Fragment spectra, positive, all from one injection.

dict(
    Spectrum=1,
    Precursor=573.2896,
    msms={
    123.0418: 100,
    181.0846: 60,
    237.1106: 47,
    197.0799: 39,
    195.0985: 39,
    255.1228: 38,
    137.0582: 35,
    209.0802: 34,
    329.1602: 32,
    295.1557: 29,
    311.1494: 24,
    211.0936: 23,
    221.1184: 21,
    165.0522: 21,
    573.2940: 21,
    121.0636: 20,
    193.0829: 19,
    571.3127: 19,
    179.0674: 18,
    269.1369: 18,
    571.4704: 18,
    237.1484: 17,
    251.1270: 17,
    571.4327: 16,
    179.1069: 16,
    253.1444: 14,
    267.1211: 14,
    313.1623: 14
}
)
Candidate ion formulas, none certain: C26H46NaO12+ (92% of fragment height). Eluted at 10.0 min.

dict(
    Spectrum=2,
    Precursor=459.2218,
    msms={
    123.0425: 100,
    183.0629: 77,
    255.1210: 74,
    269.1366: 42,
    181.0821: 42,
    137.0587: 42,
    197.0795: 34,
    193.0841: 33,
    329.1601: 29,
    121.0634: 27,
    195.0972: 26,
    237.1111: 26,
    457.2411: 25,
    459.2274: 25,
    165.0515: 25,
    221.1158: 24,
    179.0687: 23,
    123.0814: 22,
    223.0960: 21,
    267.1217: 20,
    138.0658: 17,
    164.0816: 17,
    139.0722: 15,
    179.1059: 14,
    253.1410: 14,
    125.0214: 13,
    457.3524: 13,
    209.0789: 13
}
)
Tentative composition C20H36NaO10+. Another ion of the same compound would help confirm this. Eluted at 9.9 min.

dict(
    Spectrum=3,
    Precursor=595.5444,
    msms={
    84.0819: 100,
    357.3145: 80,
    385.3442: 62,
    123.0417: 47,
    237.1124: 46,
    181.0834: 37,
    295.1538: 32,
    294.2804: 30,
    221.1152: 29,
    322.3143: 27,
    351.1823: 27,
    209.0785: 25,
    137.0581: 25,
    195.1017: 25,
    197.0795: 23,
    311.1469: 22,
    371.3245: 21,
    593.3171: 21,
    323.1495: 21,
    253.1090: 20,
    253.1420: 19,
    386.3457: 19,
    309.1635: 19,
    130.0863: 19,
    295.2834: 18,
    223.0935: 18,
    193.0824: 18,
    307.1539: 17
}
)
Tentatively 6-(hexadecanoylamino)-2-(tetradecanoylamino)hexanoic acid, CCCCCCCCCCCCCCCC(=O)NCCCCC(NC(=O)CCCCCCCCCCCCC)C(=O)O or a related isomer (C36H70N2O4, [M+H]+). Eluted at 9.9 min.

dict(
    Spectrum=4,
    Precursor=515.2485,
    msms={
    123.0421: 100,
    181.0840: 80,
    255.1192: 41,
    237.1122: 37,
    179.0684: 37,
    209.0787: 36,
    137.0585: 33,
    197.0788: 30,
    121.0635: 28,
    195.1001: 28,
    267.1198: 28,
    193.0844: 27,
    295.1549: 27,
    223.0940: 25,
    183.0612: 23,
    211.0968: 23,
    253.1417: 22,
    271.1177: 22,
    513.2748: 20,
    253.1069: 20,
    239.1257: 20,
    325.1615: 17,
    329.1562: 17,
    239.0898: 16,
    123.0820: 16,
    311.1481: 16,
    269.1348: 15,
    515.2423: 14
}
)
Tentative composition C23H40NaO11+. A better scan would help confirm this. Eluted at 10.0 min.

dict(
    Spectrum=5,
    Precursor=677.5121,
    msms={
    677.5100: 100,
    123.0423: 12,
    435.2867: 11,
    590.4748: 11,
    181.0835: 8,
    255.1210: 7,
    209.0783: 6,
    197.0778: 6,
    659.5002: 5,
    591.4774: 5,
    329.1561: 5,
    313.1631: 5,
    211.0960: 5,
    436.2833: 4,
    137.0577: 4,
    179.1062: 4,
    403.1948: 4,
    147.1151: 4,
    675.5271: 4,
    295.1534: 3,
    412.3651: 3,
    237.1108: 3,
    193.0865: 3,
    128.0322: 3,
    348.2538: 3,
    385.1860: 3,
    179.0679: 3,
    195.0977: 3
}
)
Mass differences fit H2O to 659.5002. C37H70N2NaO7+; most likely C37H70N2O7 as [M+Na]+. No structure assigned. Another ion of the same compound would help confirm this. Eluted at 10.1 min.

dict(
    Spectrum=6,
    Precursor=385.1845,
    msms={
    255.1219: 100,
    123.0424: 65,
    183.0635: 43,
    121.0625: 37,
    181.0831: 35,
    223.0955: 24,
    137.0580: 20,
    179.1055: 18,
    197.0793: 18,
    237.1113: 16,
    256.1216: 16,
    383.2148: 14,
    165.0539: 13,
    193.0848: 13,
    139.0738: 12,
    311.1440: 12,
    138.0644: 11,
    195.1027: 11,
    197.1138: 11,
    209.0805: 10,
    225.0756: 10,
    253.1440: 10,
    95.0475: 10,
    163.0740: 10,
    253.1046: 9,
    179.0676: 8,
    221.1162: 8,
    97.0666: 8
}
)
Tentative composition C17H30NaO8+. Eluted at 9.8 min.

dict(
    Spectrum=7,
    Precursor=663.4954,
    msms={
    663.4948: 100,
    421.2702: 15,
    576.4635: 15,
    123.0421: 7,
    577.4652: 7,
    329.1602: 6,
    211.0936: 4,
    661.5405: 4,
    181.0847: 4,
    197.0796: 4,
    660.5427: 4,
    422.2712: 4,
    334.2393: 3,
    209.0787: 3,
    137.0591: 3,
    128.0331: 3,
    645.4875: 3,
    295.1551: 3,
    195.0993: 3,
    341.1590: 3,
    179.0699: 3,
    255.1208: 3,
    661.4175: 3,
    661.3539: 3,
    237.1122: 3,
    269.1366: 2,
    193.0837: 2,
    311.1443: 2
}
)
Mass differences fit H2O to 645.4875. Peaks explained: 645.4875 C36H66N2NaO6+, 421.2702 C21H38N2NaO5+, 128.0331 C3H7NNaO3+. Tentative composition C36H68N2NaO7+. Eluted at 10.0 min.
Ranked candidates for C36H68N2O7 [M+Na]+: CC(C)CCCCCCCCCCCC(=O)OC(CCCCCCCCCCC(C)C)CC(=O)NCC(=O)NC(CO)C(=O)O: 0.40; Topostin D (D640), CCCCCCCCCCCCCC(CC(=O)NCC(=O)NC(CO)C(=O)O)OC(=O)CCCCCCCCCCCC(C)C: 0.04; something else: 0.56

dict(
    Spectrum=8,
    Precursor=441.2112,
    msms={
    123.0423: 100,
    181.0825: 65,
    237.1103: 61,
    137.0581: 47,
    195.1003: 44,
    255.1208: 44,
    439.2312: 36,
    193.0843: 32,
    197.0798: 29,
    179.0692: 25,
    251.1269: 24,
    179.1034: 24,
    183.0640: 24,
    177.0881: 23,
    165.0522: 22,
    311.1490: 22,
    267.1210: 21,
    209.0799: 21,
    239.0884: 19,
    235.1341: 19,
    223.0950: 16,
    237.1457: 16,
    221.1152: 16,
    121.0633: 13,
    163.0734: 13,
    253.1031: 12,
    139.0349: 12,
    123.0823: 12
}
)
C20H34NaO9+; most likely C20H34O9 as [M+Na]+. No structure assigned. A better scan would help confirm this. Eluted at 9.8 min.

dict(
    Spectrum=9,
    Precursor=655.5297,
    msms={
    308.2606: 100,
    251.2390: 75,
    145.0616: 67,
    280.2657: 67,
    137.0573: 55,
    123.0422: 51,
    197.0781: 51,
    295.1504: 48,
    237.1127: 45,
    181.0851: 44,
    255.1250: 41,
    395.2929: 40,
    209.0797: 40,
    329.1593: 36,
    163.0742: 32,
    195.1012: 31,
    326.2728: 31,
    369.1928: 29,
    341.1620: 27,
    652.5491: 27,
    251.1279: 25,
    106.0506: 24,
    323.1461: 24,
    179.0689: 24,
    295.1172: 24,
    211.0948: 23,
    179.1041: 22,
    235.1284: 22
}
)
Fragment formulas: 308.2606 C19H34NO2+, 251.2390 C17H31O+, 145.0616 C5H9N2O3+. Tentatively CC(C)CCCCCCCCCCCC(=O)OC(CCCCCCCCCCCC(C)C)CC(=O)NCC(=O)NC(CO)C(=O)O or a related isomer (C37H70N2O7, [M+H]+). Eluted at 10.2 min.
Ranked candidates for C37H70N2O7 [M+H]+: CC(C)CCCCCCCCCCCC(=O)OC(CCCCCCCCCCCC(C)C)CC(=O)NCC(=O)NC(CO)C(=O)O: 0.40; NAGlySer 15:0/17:0, CCCCCCCCCCCCCCC(=O)OC(CCCCCCCC)CCCCCCCC(=O)NCC(=O)NC(CO)C(=O)O: 0.12; CCCC(C)CCCCCCCCCC(CC(=O)NCC(=O)NC(CO)C(=O)O)OC(=O)CCCCCCCCCCCC(C)C: 0.06; something else: 0.42

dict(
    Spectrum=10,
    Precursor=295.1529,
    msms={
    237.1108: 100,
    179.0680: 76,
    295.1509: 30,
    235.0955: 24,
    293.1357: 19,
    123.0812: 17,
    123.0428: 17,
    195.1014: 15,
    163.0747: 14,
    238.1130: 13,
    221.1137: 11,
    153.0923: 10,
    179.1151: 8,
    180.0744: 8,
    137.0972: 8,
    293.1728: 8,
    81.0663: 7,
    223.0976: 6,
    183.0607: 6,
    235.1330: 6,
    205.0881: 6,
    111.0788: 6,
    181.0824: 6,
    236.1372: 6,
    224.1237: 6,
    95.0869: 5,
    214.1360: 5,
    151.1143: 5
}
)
Tentative composition C14H24NaO5+. Eluted at 10.2 min.
Ranked candidates for C14H24O5 [M+Na]+: 1,2-bis[(4S)-2,2-dimethyl-1,3-dioxolan-4-yl]but-3-en-2-ol, C=CC(O)(CC1COC(C)(C)O1)C1COC(C)(C)O1: 0.16; something else: 0.84

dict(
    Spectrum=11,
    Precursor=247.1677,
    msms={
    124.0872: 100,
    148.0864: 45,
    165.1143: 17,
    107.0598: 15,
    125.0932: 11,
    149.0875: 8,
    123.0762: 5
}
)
Peaks explained: 148.0864 C8H10N3+, 124.0872 C6H10N3+. Tentative composition C12H19N6+. Eluted at 9.9 min.

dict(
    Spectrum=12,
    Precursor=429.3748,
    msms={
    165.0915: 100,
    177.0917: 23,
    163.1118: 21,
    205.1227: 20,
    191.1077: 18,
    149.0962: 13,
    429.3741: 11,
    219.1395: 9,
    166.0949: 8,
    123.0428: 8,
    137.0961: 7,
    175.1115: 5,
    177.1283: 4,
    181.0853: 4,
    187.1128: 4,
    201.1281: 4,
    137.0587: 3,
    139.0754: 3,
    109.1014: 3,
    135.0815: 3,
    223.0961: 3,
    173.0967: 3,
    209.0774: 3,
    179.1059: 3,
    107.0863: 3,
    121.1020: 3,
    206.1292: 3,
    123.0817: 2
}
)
Peaks explained: 205.1227 C13H17O2+, 191.1077 C12H15O2+, 177.0917 C11H13O2+, 165.0915 C10H13O2+, 163.1118 C11H15O+, 149.0962 C10H13O+. C29H49O2+; most likely C29H48O2 as [M+H]+. No structure assigned. Likely class: Prenol lipids. Eluted at 9.8 min.
Ranked candidates for C29H48O2 [M+H]+: C=C(C)CCCC(C)CCCC(C)CCCC1(C)CCc2c(C)c(O)c(C)c(C)c2O1: 0.30; C=C(C)C(CCC(C)CCCC(C)C)CCC1(C)CCc2c(C)c(O)c(C)c(C)c2O1: 0.03; something else: 0.67

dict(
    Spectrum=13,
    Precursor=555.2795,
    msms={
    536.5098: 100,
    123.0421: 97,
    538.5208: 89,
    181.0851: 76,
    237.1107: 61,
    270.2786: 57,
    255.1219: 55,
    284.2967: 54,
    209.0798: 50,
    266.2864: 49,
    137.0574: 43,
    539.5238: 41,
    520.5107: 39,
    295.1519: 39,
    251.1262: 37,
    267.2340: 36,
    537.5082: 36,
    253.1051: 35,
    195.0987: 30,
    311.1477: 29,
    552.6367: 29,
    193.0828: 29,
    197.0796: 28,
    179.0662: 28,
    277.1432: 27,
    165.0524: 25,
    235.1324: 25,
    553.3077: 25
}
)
Unknown. Eluted at 10.1 min.

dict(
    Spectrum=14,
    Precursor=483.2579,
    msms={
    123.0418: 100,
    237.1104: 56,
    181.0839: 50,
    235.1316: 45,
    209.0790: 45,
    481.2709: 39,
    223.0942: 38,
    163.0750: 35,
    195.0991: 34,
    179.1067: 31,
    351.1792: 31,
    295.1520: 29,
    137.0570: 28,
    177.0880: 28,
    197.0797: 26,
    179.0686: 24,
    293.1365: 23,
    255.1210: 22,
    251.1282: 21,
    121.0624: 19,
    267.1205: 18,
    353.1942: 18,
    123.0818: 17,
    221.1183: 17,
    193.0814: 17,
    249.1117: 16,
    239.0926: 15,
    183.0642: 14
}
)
Tentative composition C23H40NaO9+. A better scan would help confirm this. Eluted at 9.9 min.

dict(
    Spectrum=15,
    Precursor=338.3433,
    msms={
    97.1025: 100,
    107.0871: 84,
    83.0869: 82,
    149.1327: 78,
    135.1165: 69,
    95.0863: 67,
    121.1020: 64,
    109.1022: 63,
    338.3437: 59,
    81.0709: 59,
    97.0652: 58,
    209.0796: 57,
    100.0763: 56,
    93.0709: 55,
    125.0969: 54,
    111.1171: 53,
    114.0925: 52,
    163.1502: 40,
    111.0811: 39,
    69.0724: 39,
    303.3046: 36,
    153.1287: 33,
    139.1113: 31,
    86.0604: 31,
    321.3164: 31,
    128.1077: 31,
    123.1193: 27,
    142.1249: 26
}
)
Mass differences fit NH3 to 321.3164, H2O + NH3 to 303.3046. C22H44NO+; most likely C22H43NO as [M+H]+. No structure assigned. Likely class: Fatty Acyls. Eluted at 10.2 min.

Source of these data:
Organism: Ceratotherium simum simum
Mass spectrometer: maXis
Preparation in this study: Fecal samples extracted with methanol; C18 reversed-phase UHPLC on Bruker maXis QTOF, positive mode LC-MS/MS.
Extract: methanol
Method: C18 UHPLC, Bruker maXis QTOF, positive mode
Material: feces
Project: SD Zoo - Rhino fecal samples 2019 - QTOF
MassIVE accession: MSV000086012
